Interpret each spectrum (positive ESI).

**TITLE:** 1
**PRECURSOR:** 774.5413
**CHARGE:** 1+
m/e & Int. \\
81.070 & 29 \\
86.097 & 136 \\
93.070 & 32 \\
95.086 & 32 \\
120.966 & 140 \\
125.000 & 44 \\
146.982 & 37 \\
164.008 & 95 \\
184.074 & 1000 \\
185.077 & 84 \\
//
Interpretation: Tentative composition C45H77NO7P+. A better scan would help confirm this. RT 8.3 min.
Peak formulas, by exact mass: 184.074 C5H15NO4P+; 125.000 C2H6O4P+; 86.097 C5H12N+

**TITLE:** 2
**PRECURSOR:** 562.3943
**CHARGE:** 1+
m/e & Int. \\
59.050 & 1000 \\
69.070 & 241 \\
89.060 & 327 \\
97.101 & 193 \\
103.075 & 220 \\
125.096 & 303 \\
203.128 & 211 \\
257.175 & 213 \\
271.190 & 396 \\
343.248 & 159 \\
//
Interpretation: Tentative composition C29H56NO9+. RT 6.1 min.
Peak formulas, by exact mass: 343.248 C19H35O5+; 271.190 C15H27O4+; 257.175 C14H25O4+; 203.128 C10H19O4+; 125.096 C8H13O+; 103.075 C5H11O2+; 97.101 C7H13+; 89.060 C4H9O2+; 69.070 C5H9+; 59.050 C3H7O+

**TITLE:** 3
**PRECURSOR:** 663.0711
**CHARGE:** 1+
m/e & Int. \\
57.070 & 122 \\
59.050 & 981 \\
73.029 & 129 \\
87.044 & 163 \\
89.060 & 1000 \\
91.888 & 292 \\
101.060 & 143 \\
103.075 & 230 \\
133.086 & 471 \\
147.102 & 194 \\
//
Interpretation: Low-mass fragments fit 147.102 C7H15O3+, 133.086 C6H13O3+, 103.075 C5H11O2+, 101.060 C5H9O2+, 89.060 C4H9O2+, 87.044 C4H7O2+, 73.029 C3H5O2+, 59.050 C3H7O+, 57.070 C4H9+. Commonly read as 133.086 (polyethylene glycol unit), 89.060 (polyethylene glycol unit), though other structures fit. RT 7.2 min.

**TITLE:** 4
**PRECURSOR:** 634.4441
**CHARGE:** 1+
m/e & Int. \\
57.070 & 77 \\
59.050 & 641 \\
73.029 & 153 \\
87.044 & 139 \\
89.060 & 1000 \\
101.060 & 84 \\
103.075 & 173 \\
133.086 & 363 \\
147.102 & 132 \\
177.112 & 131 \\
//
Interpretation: Tentative composition C33H65NO8P+. RT 6.4 min.
Peak formulas, by exact mass: 147.102 C7H15O3+; 103.075 C5H11O2+; 101.060 C5H9O2+; 87.044 C4H7O2+; 73.029 C3H5O2+; 59.050 C3H7O+; 57.070 C4H9+

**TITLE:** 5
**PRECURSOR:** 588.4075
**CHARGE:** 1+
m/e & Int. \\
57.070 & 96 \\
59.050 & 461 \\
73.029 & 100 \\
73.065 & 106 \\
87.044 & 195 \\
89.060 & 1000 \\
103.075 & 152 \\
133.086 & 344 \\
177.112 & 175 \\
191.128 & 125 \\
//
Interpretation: Low-mass fragments fit 133.086 C6H13O3+, 103.075 C5H11O2+, 89.060 C4H9O2+, 87.044 C4H7O2+, 73.065 C4H9O+, 73.029 C3H5O2+, 59.050 C3H7O+, 57.070 C4H9+. Commonly read as 133.086 (polyethylene glycol unit), 89.060 (polyethylene glycol unit), though other structures fit. RT 4.9 min.

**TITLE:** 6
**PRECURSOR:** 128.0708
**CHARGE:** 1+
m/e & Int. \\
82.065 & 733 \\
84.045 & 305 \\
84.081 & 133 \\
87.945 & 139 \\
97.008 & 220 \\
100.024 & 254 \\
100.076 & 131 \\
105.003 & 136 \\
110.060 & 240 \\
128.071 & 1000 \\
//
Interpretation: The ion is C6H10NO2+. RT 9.4 min.

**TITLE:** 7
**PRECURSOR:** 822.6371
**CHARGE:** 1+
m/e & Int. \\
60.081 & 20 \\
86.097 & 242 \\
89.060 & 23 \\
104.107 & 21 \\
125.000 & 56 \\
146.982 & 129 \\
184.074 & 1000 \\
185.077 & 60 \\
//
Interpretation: Probably PC O-40:5, C48H88NO7P, as [M+H]+. RT 6.9 min.
Peak formulas, by exact mass: 184.074 C5H15NO4P+; 125.000 C2H6O4P+; 86.097 C5H12N+

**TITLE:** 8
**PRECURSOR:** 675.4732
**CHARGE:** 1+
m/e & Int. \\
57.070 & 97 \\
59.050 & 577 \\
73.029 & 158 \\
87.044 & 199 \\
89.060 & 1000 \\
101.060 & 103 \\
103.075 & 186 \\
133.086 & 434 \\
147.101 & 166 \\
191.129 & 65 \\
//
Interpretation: Low-mass fragments fit 147.101 C7H15O3+, 133.086 C6H13O3+, 103.075 C5H11O2+, 101.060 C5H9O2+, 89.060 C4H9O2+, 87.044 C4H7O2+, 73.029 C3H5O2+, 59.050 C3H7O+, 57.070 C4H9+. Commonly read as 133.086 (polyethylene glycol unit), 89.060 (polyethylene glycol unit), though other structures fit. RT 6.5 min.

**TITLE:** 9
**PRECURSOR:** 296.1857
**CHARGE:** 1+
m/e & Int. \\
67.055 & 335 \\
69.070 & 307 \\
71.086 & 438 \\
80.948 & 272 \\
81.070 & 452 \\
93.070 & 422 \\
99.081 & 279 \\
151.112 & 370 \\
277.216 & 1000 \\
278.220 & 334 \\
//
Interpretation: The ion is C16H26NO4+. This ion alone may not settle the call. RT 4.1 min.
Peak formulas, by exact mass: 151.112 C10H15O+; 99.081 C6H11O+; 93.070 C7H9+; 81.070 C6H9+; 71.086 C5H11+; 69.070 C5H9+; 67.055 C5H7+

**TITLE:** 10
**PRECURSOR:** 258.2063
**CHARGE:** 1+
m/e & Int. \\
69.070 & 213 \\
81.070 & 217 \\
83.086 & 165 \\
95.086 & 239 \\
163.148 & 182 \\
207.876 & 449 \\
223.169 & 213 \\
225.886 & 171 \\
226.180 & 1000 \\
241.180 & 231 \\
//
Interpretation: Likely formula C14H27NO3 ([M+H]+, ion C14H28NO3+). RT 4.5 min.
Peak formulas, by exact mass: 241.180 C14H25O3+; 226.180 C13H24NO2+; 223.169 C14H23O2+; 163.148 C12H19+; 95.086 C7H11+; 83.086 C6H11+; 81.070 C6H9+; 69.070 C5H9+

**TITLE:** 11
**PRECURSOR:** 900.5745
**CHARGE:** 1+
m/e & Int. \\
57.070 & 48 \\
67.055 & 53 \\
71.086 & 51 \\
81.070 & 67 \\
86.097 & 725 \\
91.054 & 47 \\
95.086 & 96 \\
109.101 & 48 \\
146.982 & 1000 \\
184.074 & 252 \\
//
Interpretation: Tentative composition C49H84NNaO10P+. This ion alone may not settle the call. RT 8.2 min.
Peak formulas, by exact mass: 146.982 C2H5NaO4P+; 109.101 C8H13+; 95.086 C7H11+; 91.054 C7H7+; 86.097 C5H12N+; 81.070 C6H9+; 71.086 C5H11+; 67.055 C5H7+; 57.070 C4H9+

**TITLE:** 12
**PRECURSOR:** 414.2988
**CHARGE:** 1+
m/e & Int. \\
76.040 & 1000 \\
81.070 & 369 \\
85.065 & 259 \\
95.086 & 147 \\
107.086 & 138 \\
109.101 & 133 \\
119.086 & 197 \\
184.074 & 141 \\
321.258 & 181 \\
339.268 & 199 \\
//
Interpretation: Losses from the precursor: C2H5NO2 to 339.268. Low-mass fragments fit 119.086 C9H11+, 109.101 C8H13+, 107.086 C8H11+, 95.086 C7H11+, 85.065 C5H9O+, 81.070 C6H9+, 76.040 C2H6NO2+. Tentative formulas, best first: C19H45NO6P+ (89% of fragment height). RT 6.3 min.

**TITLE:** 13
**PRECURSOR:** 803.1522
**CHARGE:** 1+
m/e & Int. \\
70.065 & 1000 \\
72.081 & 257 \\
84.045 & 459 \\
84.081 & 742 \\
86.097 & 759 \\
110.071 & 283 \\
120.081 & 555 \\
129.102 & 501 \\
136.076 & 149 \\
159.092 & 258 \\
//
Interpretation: Low-mass fragments fit 159.092 C10H11N2+, 136.076 C8H10NO+, 129.102 C6H13N2O+, 120.081 C8H10N+, 110.071 C5H8N3+, 86.097 C5H12N+, 84.081 C5H10N+, 84.045 C4H6NO+, 72.081 C4H10N+, 70.065 C4H8N+. Commonly read as 159.092 (tryptophan immonium), 120.081 (phenylalanine immonium), 110.071 (histidine immonium), though other structures fit. RT 4.3 min.

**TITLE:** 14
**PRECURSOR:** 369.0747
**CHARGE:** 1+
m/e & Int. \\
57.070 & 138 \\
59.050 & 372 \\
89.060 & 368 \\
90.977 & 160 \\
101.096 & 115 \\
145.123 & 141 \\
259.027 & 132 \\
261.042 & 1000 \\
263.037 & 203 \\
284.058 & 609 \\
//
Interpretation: Low-mass fragments fit 145.123 C8H17O2+, 101.096 C6H13O+, 89.060 C4H9O2+, 59.050 C3H7O+, 57.070 C4H9+. Commonly read as 89.060 (polyethylene glycol unit), though other structures fit. RT 4.2 min.

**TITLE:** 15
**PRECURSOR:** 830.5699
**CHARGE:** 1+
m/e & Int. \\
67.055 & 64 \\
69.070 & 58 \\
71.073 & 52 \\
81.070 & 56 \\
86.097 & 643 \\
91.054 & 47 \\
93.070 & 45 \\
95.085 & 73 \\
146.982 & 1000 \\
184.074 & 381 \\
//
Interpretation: Probably PC 38:5, C46H82NO8P, as [M+Na]+. RT 5.9 min.
Peak formulas, by exact mass: 146.982 C2H5NaO4P+; 95.085 C7H11+; 93.070 C7H9+; 91.054 C7H7+; 86.097 C5H12N+; 81.070 C6H9+; 69.070 C5H9+; 67.055 C5H7+

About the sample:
Source: Homo sapiens
Acquired on: Q Exactive
Study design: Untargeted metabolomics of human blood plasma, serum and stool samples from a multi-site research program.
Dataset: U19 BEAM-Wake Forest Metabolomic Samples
Keywords: Serum, Plasma, Fecal
